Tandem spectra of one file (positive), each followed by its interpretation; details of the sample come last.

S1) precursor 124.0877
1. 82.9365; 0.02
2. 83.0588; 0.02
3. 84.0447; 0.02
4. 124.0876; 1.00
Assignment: Composition C6H10N3+; not identified further. This scan alone may not settle the call. tR 13.9 min.

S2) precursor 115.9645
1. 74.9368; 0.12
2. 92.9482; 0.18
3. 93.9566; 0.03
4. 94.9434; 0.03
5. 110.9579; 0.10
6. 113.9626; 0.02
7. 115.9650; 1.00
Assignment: Reads as inorganic or metal-containing ion. Confidence 0.80. tR 14.7 min.

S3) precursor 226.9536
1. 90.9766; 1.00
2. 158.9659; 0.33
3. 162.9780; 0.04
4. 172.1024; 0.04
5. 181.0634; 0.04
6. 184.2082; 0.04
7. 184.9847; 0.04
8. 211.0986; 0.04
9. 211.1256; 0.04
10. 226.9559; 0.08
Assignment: Reads as salt cluster ion (C3HO4F3Na3+). Confidence 0.97. tR 14.6 min.

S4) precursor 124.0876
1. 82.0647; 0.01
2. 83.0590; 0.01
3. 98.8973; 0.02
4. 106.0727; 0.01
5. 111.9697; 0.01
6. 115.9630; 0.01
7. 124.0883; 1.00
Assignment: Ion formula probably C6H10N3+. tR 14.0 min.

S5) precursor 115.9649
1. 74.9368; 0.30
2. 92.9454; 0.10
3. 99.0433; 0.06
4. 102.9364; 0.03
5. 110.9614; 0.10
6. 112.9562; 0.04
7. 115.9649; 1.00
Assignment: Reads as inorganic or metal-containing ion. This scan alone may not settle the call. Confidence 0.78. tR 14.7 min.

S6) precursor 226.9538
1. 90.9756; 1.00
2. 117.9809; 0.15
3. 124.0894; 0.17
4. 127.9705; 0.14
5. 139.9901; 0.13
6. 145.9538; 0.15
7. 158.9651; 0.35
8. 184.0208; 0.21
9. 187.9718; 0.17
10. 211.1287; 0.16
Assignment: Reads as inorganic or metal-containing ion. This scan alone may not settle the call. Confidence 0.77. tR 14.5 min.

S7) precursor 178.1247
1. 91.0577; 0.05
2. 119.0507; 0.27 (C8H7O+ loss of C3H9N)
3. 130.0634; 0.03
4. 137.0949; 0.03 (C9H13O+ loss of C2H3N)
5. 178.1251; 1.00 (precursor)
Assignment: Ion formula probably C11H16NO+. Confidence 0.86. tR 14.6 min.

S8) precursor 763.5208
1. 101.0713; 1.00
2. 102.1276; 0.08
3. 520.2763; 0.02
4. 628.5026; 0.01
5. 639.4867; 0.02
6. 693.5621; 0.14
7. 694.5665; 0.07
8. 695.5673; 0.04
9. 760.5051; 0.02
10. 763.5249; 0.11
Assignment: Fragments with one fitting formula: 102.1276 C6H16N+, 101.0713 C4H9N2O+. tR 14.6 min.

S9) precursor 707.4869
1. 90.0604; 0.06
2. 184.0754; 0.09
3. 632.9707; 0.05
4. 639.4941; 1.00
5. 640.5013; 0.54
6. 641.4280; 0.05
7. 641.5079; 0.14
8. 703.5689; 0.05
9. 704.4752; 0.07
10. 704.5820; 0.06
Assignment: Formula candidates: C37H72O10P+ (score 0.24, explains 66%). tR 14.3 min.

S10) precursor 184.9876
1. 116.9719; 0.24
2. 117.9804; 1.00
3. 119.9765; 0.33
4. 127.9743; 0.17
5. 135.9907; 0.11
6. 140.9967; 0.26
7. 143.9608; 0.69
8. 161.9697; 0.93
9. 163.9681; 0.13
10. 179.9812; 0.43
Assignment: Reads as inorganic or metal-containing ion. Confidence 0.80. tR 14.7 min.

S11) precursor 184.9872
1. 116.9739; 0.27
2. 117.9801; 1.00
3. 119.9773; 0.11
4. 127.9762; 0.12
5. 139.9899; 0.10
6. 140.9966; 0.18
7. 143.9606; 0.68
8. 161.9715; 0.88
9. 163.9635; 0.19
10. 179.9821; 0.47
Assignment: Reads as inorganic or metal-containing ion. Confidence 0.80. tR 14.7 min.

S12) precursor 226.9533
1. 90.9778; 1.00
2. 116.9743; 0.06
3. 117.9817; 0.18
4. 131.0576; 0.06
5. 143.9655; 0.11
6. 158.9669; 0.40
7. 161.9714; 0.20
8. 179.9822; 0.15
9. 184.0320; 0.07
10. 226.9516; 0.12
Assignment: Reads as inorganic or metal-containing ion. Confidence 0.80. tR 14.6 min.

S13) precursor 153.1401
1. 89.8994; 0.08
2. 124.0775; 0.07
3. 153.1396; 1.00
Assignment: Composition C9H17N2+; not identified further. This scan alone may not settle the call. tR 13.9 min.

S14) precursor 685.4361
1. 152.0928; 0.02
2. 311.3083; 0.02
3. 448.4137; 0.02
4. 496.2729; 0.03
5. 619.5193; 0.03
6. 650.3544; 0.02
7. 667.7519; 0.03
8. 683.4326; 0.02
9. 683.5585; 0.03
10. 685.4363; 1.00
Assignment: Ion formula probably C42H63NaO4P+. Another ion of the same compound would help confirm this. tR 14.6 min.

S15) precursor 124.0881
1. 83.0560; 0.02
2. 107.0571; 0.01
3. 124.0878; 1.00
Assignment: Ion formula probably C6H10N3+. This scan alone may not settle the call. tR 13.8 min.

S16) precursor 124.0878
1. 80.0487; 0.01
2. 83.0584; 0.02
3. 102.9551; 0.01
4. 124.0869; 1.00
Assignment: Composition C6H10N3+; not identified further. This scan alone may not settle the call. tR 13.9 min.

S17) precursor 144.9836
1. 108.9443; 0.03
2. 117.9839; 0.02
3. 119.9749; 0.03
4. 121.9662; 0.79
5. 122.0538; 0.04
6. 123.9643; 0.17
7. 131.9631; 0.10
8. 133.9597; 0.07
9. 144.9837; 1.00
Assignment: Ion formula probably C5H2N2NaS+. This scan alone may not settle the call. Some main peaks are unassigned, so the spectrum may be mixed. tR 14.1 min.

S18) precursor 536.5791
1. 135.1160; 0.02 (C10H15+)
2. 281.2982; 0.06
3. 282.2822; 0.26 (C18H36NO+)
4. 283.2846; 0.04
5. 284.2953; 0.16 (C18H38NO+)
6. 299.3083; 0.05
7. 300.3128; 0.03
8. 381.7880; 0.02
9. 534.3387; 0.03
10. 536.5787; 1.00 (precursor)
Assignment: Ion formula probably C36H74NO+. This scan alone may not settle the call. Confidence 0.73. tR 14.4 min.

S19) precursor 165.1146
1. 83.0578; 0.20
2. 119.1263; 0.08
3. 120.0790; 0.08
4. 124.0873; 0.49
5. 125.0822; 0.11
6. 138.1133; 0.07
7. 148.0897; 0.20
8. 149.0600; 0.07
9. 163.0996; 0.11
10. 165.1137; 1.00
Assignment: Composition C8H13N4+; not identified further. This scan alone may not settle the call. tR 14.5 min.

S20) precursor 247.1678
1. 119.8661; 0.04
2. 121.0909; 0.06
3. 124.0616; 0.05
4. 124.0882; 1.00 (C6H10N3+ loss of C6H9N3)
5. 125.0926; 0.07
6. 165.1166; 0.03
7. 178.9776; 0.03
8. 189.1162; 0.04 (C10H13N4+ loss of C2H6N2)
9. 206.1465; 0.09
10. 247.1708; 0.16 (precursor)
Assignment: Ion formula probably C12H19N6+. This scan alone may not settle the call. Confidence 0.90. tR 14.6 min.

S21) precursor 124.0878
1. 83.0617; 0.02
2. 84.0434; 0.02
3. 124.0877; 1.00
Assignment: Composition C6H10N3+; not identified further. This scan alone may not settle the call. tR 14.2 min.

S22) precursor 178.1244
1. 91.0466; 0.02
2. 119.0490; 0.11 (C8H7O+ loss of C3H9N)
3. 137.1116; 0.02
4. 138.1041; 0.02
5. 148.0864; 0.02
6. 178.1246; 1.00 (precursor)
Assignment: Ion formula probably C11H16NO+. Confidence 0.78. tR 14.6 min.

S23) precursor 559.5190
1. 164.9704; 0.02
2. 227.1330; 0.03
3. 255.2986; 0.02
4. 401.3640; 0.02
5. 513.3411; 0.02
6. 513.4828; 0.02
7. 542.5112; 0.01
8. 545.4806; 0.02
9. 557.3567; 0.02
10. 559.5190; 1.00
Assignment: Composition C34H68N2NaO2+; not identified further. Another ion of the same compound would help confirm this. tR 14.4 min.

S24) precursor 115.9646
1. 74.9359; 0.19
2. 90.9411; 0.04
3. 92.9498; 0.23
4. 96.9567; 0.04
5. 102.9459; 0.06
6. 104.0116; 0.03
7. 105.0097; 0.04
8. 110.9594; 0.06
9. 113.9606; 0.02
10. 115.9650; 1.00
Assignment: Reads as inorganic or metal-containing ion. Confidence 0.80. tR 14.7 min.

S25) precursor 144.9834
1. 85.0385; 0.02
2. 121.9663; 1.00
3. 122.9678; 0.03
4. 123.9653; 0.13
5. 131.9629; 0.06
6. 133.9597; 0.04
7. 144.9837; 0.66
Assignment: Ion formula probably C5H2N2NaS+. This scan alone may not settle the call. Some main peaks are unassigned, so the spectrum may be mixed. tR 14.5 min.

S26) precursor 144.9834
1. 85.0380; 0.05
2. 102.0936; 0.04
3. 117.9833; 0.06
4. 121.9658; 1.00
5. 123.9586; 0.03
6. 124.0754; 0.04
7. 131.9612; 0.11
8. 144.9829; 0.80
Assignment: Ion formula probably C5H2N2NaS+. This scan alone may not settle the call. Some main peaks are unassigned, so the spectrum may be mixed. tR 14.2 min.

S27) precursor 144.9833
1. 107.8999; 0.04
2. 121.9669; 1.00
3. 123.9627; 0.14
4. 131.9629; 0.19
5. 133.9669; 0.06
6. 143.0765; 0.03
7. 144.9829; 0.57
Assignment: Ion formula probably C5H2N2NaS+. This scan alone may not settle the call. Some main peaks are unassigned, so the spectrum may be mixed. tR 14.5 min.

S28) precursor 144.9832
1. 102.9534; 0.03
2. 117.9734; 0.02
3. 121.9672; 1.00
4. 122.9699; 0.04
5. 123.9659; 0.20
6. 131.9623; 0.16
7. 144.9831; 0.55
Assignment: Ion formula probably C5H2N2NaS+. This scan alone may not settle the call. Some main peaks are unassigned, so the spectrum may be mixed. tR 14.5 min.

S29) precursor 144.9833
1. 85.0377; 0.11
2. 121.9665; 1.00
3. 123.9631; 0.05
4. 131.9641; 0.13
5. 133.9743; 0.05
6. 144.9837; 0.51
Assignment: Ion formula probably C5H2N2NaS+. This scan alone may not settle the call. Some main peaks are unassigned, so the spectrum may be mixed. tR 14.2 min.

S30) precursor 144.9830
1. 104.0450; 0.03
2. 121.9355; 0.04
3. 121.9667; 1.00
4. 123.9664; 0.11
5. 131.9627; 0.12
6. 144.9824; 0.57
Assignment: Ion formula probably C5H2N2NaS+. This scan alone may not settle the call. Some main peaks are unassigned, so the spectrum may be mixed. tR 14.5 min.

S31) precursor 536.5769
1. 217.7629; 0.02
2. 276.3334; 0.01
3. 281.2927; 0.12
4. 282.2832; 0.26 (C18H36NO+)
5. 283.2873; 0.05
6. 284.2974; 0.12 (C18H38NO+)
7. 299.3178; 0.01
8. 533.5498; 0.04
9. 534.5683; 0.05
10. 536.5793; 1.00 (precursor)
Assignment: Ion formula probably C36H74NO+. This scan alone may not settle the call. Confidence 0.72. tR 14.4 min.

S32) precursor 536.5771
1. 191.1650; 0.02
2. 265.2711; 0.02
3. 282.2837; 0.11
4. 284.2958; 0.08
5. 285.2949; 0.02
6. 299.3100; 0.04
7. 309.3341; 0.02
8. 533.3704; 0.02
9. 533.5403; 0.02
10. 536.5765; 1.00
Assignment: Ion formula probably C36H74NO+. This scan alone may not settle the call. tR 14.4 min.

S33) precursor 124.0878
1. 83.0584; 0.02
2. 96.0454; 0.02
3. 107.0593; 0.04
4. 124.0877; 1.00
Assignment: Composition C6H10N3+; not identified further. This scan alone may not settle the call. tR 13.9 min.

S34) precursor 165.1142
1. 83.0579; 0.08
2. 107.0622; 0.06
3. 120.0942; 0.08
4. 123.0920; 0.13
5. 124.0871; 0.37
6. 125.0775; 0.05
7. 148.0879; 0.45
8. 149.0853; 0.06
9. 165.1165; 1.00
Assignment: Mass differences fit NH3 to 148.0879. Formula candidates: C8H13N4+ (score 0.85, explains 65%). Assuming C8H13N4+: fragments: 148.0879 C8H10N3+, 124.0871 C6H10N3+, 123.0920 C7H11N2+, 107.0622 C6H7N2+. tR 14.6 min.

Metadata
Species: Mus musculus
Acquired on: maXis
Study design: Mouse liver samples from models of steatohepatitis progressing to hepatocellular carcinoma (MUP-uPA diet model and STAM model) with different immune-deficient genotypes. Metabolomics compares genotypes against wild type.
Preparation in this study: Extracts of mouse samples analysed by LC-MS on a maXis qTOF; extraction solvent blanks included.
This injection: model: MUP-uPA; genotype: Cd8a knockout
Project: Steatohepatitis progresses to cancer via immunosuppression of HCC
Tags: HCC, NAFLD, NASH
